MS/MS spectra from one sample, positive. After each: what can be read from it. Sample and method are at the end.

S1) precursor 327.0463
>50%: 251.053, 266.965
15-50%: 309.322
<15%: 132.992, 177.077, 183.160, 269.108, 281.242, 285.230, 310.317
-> Ranked ion formulas (unconfirmed): C13H15N2O4S2+, score 0.09. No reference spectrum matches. RT 4843 s.

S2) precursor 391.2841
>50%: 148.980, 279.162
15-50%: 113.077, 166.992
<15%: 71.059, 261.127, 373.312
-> Best ion formula, uncertain: C24H39O4+. A better scan would help confirm this. Much of the strong signal is not assigned to this ion. RT 4901 s.

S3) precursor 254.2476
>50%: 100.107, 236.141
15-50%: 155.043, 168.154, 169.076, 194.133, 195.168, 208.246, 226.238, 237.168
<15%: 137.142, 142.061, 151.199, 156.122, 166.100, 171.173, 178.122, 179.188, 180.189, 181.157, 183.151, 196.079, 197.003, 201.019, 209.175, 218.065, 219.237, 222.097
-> Best ion formula, uncertain: C16H32NO+. Much of the strong signal is not assigned to this ion. RT 4967 s.

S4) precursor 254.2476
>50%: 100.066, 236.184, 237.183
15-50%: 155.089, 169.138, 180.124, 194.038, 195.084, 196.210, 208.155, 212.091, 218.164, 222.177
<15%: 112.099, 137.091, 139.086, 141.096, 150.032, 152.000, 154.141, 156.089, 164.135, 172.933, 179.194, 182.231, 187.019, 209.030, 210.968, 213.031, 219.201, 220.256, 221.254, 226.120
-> Best ion formula, uncertain: C16H32NO+. Much of the strong signal is not assigned to this ion. RT 5156 s.

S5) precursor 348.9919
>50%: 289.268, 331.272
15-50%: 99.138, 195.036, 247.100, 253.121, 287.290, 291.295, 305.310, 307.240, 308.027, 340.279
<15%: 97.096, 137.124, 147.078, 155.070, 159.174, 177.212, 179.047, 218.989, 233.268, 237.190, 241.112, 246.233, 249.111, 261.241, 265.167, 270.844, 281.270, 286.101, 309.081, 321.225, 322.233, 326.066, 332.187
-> No confident formula. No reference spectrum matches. RT 5164 s.

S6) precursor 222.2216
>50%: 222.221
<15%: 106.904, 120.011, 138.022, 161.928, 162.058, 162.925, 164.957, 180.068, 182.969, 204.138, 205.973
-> Best ion formula, uncertain: C15H28N+. Another ion of the same compound would help confirm this. RT 5208 s.

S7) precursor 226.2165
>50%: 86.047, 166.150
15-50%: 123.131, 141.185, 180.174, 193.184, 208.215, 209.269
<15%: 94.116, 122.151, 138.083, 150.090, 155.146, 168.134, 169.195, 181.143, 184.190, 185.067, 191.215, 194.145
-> Mass differences fit C2H6O to 180.174. By mass alone: 169.195 C12H25+. No confident formula. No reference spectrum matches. RT 5217 s.

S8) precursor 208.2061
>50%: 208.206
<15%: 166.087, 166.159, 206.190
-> Ion formula C14H26N+; adduct and structure open. RT 5245 s.

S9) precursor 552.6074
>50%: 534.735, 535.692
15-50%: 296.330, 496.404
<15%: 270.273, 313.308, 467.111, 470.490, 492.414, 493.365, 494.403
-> Best ion formula, uncertain: C37H78NO+. RT 5335 s.

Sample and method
Source: Homo sapiens
MS platform: LTQ Orbitrap Velos
Method: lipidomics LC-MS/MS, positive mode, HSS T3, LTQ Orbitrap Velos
Material: primary lung fibroblasts
Treatment: mock infection (no virus)
Time: 0 h
Project: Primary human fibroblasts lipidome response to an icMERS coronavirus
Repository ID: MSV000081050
